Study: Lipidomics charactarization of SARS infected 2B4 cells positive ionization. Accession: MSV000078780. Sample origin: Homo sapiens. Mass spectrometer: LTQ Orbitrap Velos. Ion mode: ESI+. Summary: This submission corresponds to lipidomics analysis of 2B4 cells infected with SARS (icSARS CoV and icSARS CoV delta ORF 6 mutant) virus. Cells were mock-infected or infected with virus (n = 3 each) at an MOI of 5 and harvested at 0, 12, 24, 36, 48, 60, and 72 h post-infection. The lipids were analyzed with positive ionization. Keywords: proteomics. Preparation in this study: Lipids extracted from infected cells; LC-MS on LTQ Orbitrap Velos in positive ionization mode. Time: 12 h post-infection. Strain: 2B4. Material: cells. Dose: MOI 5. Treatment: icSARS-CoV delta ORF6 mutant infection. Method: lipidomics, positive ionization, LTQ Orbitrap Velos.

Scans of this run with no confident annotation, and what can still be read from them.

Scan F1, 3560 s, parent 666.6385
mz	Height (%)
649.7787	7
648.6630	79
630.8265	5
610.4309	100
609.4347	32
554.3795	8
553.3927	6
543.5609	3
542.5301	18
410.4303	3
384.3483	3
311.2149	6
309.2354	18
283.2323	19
Tentative composition C42H84NO4+. Much of the strong signal is not assigned to this ion.

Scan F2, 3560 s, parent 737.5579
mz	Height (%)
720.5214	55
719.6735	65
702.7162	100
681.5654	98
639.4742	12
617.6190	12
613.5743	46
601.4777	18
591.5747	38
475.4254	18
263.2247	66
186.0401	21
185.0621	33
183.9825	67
Tentative composition C42H78N2O6P+. This scan alone may not settle the call.

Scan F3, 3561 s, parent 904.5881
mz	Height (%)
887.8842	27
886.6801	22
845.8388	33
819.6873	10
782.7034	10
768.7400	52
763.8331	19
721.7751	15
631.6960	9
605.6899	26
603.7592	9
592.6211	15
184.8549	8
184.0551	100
Tentative composition C47H87NO13P+. Much of the strong signal is not assigned to this ion.

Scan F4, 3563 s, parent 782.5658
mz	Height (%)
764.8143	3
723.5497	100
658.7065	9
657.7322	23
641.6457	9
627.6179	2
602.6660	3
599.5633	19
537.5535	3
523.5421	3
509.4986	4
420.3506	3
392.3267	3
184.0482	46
Tentatively the lipid PC O-34:2;O (C42H82NO8P, [M+Na]+). This scan alone may not settle the call. (p = 0.67)

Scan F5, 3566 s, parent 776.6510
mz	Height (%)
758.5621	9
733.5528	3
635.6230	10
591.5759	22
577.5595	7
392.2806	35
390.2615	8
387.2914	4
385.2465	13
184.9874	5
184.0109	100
Tentative composition C44H91NO7P+. Much of the strong signal is not assigned to this ion.

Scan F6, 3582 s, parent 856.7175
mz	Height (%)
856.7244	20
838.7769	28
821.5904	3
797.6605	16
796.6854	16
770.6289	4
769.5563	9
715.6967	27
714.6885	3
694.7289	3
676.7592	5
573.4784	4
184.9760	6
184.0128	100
Tentative composition C50H98NO9+. This scan alone may not settle the call. Much of the strong signal is not assigned to this ion.

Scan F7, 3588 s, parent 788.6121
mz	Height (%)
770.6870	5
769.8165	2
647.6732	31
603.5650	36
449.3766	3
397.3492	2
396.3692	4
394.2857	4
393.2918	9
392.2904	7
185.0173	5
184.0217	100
Tentative composition C44H87NO8P+. This scan alone may not settle the call.

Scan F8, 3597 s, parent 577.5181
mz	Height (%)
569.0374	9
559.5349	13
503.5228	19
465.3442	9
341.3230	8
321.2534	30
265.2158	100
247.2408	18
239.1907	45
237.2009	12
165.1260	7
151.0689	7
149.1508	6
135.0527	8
Tentative composition C37H69O4+.

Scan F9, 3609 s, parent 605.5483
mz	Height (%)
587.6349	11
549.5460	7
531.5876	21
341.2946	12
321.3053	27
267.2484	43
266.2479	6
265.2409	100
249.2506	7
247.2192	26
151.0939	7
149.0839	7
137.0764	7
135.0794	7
The ion is C39H73O4+. This scan alone may not settle the call.

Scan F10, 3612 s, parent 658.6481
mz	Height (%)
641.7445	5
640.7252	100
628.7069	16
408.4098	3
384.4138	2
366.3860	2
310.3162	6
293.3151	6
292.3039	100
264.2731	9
Tentative composition C44H84NO2+. This scan alone may not settle the call. Much of the strong signal is not assigned to this ion.

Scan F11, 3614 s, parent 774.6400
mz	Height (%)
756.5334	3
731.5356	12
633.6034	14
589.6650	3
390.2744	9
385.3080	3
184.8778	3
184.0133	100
Probably PC O-36:1, C44H88NO7P, as [M+H]+. This scan alone may not settle the call. (p = 0.77).
Fragment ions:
390.2744 C20H41NO4P+

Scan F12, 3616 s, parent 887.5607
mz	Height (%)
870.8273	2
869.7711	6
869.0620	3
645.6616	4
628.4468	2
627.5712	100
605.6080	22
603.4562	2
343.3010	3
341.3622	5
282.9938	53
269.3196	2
Probably PI 38:4, C47H83O13P, as [M+H]+. This scan alone may not settle the call. (p = 0.71).
Fragment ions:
627.5712 C42H75O3+

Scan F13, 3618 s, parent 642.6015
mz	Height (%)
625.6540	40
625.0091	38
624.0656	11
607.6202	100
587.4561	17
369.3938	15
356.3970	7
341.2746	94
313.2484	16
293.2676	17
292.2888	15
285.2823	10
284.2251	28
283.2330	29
Tentative composition C39H80NO5+. Much of the strong signal is not assigned to this ion.

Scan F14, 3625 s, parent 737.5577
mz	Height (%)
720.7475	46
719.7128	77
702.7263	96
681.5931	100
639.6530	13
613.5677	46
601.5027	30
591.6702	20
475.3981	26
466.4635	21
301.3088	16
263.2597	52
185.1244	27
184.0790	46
Tentative composition C42H78N2O6P+. This scan alone may not settle the call. Much of the strong signal is not assigned to this ion.

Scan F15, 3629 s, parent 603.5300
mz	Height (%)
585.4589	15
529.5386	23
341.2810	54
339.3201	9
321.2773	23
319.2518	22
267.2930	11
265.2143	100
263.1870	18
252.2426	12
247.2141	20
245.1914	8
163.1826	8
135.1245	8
Tentative composition C39H71O4+. This scan alone may not settle the call.

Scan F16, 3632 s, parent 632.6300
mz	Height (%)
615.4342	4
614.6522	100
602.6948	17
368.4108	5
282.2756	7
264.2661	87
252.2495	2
Tentative composition C42H82NO2+. This scan alone may not settle the call. Much of the strong signal is not assigned to this ion.

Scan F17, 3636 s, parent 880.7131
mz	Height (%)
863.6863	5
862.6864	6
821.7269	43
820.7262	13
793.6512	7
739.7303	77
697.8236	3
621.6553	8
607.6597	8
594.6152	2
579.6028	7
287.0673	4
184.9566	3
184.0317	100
Tentative composition C52H99NO7P+.
Fragment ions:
863.6863 C52H96O7P+ (loss of NH3)
739.7303 C51H95O2+
621.6553 C42H85O2+

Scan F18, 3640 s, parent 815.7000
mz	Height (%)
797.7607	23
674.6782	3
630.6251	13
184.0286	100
Tentative composition C47H96N2O6P+. (p = 0.73).
Fragment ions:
184.0286 C8H9O3P+•

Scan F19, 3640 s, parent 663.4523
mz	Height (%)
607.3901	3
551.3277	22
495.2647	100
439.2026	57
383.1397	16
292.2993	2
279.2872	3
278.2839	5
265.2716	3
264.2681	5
Likely Tris(2,4-di-tert-butylphenyl)phosphate, CC(C)(C)c1ccc(OP(=O)(Oc2ccc(C(C)(C)C)cc2C(C)(C)C)Oc2ccc(C(C)(C)C)cc2C(C)(C)C)c(C(C)(C)C)c1 or a close isomer (C42H63O4P, [M+H]+). Class: Organic phosphoric acids and derivatives. (p = 0.72).
Fragment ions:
551.3277 C34H48O4P+
495.2647 C30H40O4P+
439.2026 C26H32O4P+
383.1397 C22H24O4P+
Ranked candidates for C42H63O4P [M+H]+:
Tris(2,4-di-tert-butylphenyl)phosphate, CC(C)(C)c1ccc(OP(=O)(Oc2ccc(C(C)(C)C)cc2C(C)(C)C)Oc2ccc(C(C)(C)C)cc2C(C)(C)C)c(C(C)(C)C)c1: 0.38
tris(3,5-ditert-butylphenyl) phosphate, CC(C)(C)c1cc(OP(=O)(Oc2cc(C(C)(C)C)cc(C(C)(C)C)c2)Oc2cc(C(C)(C)C)cc(C(C)(C)C)c2)cc(C(C)(C)C)c1: 0.04
something else: 0.58

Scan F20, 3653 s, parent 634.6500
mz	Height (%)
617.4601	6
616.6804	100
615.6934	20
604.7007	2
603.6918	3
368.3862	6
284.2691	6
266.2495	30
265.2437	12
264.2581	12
Reads as inorganic or metal-containing ion. (p = 0.80)

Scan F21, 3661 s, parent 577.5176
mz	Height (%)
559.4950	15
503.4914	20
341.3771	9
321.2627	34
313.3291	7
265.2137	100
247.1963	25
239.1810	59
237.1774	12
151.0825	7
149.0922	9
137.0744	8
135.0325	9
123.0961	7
The ion is C37H69O4+. This scan alone may not settle the call.

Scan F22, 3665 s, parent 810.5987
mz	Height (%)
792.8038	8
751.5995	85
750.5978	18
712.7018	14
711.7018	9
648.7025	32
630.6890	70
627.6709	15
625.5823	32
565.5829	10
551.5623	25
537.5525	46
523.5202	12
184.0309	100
Probably PC 38:4, C46H84NO8P, as [M+H]+. (p = 0.73).
Fragment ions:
751.5995 C45H84O6P+ (loss of CHNO2)

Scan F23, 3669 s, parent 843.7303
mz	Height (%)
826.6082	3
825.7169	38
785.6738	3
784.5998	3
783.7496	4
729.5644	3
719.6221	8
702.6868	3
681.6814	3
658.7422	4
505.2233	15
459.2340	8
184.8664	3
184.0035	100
Tentative composition C49H100N2O6P+. This scan alone may not settle the call.

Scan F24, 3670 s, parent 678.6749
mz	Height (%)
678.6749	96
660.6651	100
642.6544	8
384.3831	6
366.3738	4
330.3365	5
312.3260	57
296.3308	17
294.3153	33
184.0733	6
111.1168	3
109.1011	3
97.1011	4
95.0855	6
Tentatively the lipid Cer 44:1;O2 (C44H87NO3, [M+H]+). (p = 0.64).
Fragment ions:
678.6749 precursor
660.6651 C44H86NO2+ (loss of H2O)
642.6544 C44H84NO+ (loss of 2 H2O)
384.3831 C24H50NO2+
330.3365 C20H44NO2+
312.3260 C20H42NO+
296.3308 C20H42N+
294.3153 C20H40N+
97.1011 C7H13+
95.0855 C7H11+

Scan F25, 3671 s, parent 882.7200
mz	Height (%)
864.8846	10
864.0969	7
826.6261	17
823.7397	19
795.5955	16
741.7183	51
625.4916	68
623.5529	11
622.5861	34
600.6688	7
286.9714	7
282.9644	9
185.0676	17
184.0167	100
Tentative composition C52H99NO7P+. The selected precursor is its M+2 isotope peak.

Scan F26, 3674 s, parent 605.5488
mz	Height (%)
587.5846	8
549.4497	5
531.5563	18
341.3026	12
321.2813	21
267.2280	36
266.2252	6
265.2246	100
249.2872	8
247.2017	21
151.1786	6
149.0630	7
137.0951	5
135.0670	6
Tentative composition C39H73O4+. This scan alone may not settle the call.

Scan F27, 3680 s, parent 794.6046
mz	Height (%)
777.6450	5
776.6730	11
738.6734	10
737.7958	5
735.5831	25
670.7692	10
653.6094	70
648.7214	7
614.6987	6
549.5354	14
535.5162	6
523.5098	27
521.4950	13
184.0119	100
Tentative composition C46H85NO7P+. This scan alone may not settle the call.

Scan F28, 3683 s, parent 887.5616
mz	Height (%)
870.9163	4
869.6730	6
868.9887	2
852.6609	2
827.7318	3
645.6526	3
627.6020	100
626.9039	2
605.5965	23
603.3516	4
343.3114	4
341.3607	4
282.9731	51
Tentative composition C47H84O13P+. This scan alone may not settle the call.

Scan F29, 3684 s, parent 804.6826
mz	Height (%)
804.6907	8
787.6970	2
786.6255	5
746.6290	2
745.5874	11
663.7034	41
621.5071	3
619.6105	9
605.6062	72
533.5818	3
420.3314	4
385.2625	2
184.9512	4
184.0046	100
Tentative composition C46H95NO7P+. This scan alone may not settle the call.
